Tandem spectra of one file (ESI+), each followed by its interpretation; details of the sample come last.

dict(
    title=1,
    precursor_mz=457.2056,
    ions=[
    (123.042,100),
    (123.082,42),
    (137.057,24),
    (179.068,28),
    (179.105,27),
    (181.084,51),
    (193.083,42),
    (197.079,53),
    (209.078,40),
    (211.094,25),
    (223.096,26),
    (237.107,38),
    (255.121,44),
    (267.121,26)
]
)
Ion C20H34NaO10+, likely [M+Na]+ of C20H34O10; structure open. This scan alone may not settle the call. Estimated probability 0.80. It comes off at 638 s.
Fragment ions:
m/z 179.068 C8H12NaO3+
m/z 179.105 C9H16NaO2+
m/z 181.084 C8H14NaO3+
m/z 193.083 C9H14NaO3+
m/z 197.079 C8H14NaO4+
m/z 255.121 C11H20NaO5+
m/z 267.121 C12H20NaO5+

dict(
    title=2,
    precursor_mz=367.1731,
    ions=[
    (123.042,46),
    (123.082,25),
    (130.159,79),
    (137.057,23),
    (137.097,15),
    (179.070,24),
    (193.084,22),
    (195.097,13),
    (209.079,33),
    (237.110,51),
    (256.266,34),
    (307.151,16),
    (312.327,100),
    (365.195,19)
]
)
Tentative composition C17H28NaO7+. Estimated probability 0.50. It comes off at 638 s.
Fragment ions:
m/z 137.097 C9H13O+
m/z 193.084 C9H14NaO3+
m/z 237.110 C11H18NaO4+

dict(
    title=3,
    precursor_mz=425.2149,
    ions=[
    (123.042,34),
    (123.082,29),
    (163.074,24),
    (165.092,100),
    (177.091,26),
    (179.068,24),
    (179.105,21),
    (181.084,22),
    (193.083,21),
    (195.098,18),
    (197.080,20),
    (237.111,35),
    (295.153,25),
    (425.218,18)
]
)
Ion C20H34NaO8+, likely [M+Na]+ of C20H34O8; structure open. This scan alone may not settle the call. Estimated probability 0.80. It comes off at 639 s.
Fragment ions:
m/z 163.074 C8H12NaO2+
m/z 165.092 C10H13O2+
m/z 179.068 C8H12NaO3+
m/z 179.105 C9H16NaO2+
m/z 181.084 C8H14NaO3+
m/z 193.083 C9H14NaO3+
m/z 237.111 C11H18NaO4+
m/z 295.153 C14H24NaO5+
m/z 425.218 precursor

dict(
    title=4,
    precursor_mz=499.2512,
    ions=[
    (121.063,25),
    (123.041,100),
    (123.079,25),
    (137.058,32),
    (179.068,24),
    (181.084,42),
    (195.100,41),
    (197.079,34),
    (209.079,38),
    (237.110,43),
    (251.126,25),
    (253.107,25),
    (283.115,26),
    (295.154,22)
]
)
No confident match or formula. It comes off at 630 s.

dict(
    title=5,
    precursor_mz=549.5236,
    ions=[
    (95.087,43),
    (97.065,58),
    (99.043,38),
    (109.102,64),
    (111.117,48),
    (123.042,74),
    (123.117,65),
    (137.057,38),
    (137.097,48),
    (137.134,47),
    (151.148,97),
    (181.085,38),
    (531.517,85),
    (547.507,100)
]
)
Fragments with one fitting formula: 123.117 C9H15+, 111.117 C8H15+, 109.102 C8H13+, 97.065 C6H9O+. It comes off at 660 s.

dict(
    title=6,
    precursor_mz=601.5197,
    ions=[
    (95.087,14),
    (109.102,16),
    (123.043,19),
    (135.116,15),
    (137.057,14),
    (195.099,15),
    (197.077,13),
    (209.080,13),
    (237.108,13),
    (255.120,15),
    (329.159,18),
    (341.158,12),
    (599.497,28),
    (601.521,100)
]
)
Tentative composition C39H69O4+. It comes off at 631 s.

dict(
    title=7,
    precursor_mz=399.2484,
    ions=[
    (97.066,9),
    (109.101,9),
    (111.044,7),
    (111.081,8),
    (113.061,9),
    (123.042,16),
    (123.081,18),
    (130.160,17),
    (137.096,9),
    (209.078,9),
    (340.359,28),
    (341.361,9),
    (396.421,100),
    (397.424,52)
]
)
Fragments with one fitting formula: 137.096 C9H13O+, 130.160 C8H20N+, 111.081 C7H11O+, 111.044 C6H7O2+, 109.101 C8H13+. It comes off at 670 s.

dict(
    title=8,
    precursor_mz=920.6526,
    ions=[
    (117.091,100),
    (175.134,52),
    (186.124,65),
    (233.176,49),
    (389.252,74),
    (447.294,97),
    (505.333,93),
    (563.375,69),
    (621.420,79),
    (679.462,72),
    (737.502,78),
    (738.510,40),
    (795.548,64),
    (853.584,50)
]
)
Fragments with one fitting formula: 117.091 C6H13O2+. It comes off at 650 s.

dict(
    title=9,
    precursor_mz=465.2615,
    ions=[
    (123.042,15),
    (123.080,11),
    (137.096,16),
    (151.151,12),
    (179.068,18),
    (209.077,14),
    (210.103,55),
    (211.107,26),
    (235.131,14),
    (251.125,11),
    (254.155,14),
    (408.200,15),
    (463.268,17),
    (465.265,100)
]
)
Not annotated. It comes off at 645 s.

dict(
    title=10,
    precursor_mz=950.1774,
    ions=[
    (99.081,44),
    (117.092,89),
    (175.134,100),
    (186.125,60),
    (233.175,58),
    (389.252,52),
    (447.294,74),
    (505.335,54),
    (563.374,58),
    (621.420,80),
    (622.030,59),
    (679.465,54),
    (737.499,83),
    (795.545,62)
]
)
Fragments with one fitting formula: 117.092 C6H13O2+, 99.081 C6H11O+. It comes off at 662 s.

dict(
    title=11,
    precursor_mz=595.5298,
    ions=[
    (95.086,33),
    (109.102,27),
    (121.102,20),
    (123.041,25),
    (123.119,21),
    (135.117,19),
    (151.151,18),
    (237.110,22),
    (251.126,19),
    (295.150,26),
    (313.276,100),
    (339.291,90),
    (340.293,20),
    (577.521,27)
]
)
Ion C37H71O5+, likely [M+H]+ of C37H70O5; structure open. It comes off at 654 s.

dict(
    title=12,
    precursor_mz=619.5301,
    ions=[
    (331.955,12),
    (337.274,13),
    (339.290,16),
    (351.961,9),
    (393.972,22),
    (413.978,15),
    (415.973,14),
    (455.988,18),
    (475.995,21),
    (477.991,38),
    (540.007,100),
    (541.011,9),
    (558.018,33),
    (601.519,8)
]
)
Tentative composition C39H71O5+. Some main peaks are unassigned, so the spectrum may be mixed. It comes off at 663 s.

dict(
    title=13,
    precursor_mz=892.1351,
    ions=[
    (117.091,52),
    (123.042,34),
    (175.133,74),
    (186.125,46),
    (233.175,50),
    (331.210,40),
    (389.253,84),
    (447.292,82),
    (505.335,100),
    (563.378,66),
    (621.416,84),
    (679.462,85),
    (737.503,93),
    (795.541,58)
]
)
Fragments with one fitting formula: 117.091 C6H13O2+. It comes off at 641 s.

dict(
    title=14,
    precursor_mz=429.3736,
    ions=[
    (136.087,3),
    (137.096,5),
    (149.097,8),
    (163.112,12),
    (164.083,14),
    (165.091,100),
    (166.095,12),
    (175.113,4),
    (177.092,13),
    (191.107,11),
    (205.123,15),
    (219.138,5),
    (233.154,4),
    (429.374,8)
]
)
Ion C29H49O2+, likely [M+H]+ of C29H48O2; structure open. Class: Prenol lipids. Estimated probability 0.74. It comes off at 658 s.
Chance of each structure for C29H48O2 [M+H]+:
C=C(C)CCCC(C)CCCC(C)CCCC1(C)CCc2c(C)c(O)c(C)c(C)c2O1 (0.30)
C=C(C)C(CCC(C)CCCC(C)C)CCC1(C)CCc2c(C)c(O)c(C)c(C)c2O1 (0.03)
not listed (0.67)
Fragment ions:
m/z 137.096 C9H13O+
m/z 149.097 C10H13O+
m/z 163.112 C11H15O+
m/z 164.083 C10H12O2+•
m/z 165.091 C10H13O2+
m/z 177.092 C11H13O2+
m/z 191.107 C12H15O2+
m/z 205.123 C13H17O2+
m/z 219.138 C14H19O2+
m/z 429.374 precursor

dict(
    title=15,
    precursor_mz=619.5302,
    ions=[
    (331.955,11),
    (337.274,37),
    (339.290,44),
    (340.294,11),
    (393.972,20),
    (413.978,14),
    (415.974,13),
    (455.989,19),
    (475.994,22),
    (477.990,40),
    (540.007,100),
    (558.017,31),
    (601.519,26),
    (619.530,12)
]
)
Tentative composition C39H71O5+. Some main peaks are unassigned, so the spectrum may be mixed. It comes off at 630 s.

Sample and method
Source given for the study: food metagenome
Instrument: maXis
Sample metadata: material: food and beverage; extract: ethanol; method: C18 RP-UHPLC, Bruker maXis Impact Q-TOF, positive mode LC-MS/MS
Study: Global Foodomics dataset 3500
